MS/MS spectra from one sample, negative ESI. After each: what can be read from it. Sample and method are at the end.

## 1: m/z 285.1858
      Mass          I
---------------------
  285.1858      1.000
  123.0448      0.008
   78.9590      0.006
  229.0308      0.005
Tentative composition C19H25O2-. Energy setting: 27.5.

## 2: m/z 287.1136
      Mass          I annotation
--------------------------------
  243.1235      1.000
  111.0816      0.617  C7H11O-
   87.0451      0.577  C4H7O2-
  181.1235      0.269 C11H17O2-
   98.0010      0.254 C4H2O3-•
   85.0296      0.194  C4H5O2-
  199.1340      0.170 C11H19O3- (loss of C2O4)
  137.0974      0.168  C9H13O-
   57.0345      0.139   C3H5O-
  141.0919      0.124 C8H13O2-
  163.1130      0.115 C11H15O-
   73.0294      0.099  C3H5O2-
   80.9652      0.094
   99.0088      0.077  C4H3O3-
  109.0658      0.075   C7H9O-
   59.0140      0.064  C2H3O2-
  287.1130      0.057 C13H19O7- (precursor)
  114.0561      0.056
  244.1271      0.044
   71.0138      0.041  C3H3O2-
Composition C13H19O7-; not identified further. Estimated probability 1.00. Energy setting: 27.5.

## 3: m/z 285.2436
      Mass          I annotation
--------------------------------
   59.0138      1.000  C2H3O2-
  285.2435      0.490 C17H33O3- (precursor)
C17H33O3-; most likely C17H34O3 as [M-H]-. No structure assigned. Estimated probability 0.89. Energy setting: 27.5.

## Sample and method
Study organism: Helianthus annuus
Instrument: Q Exactive
Title: Reference metabolome of Helianthus annuus, several tissues, redundant spectra removed
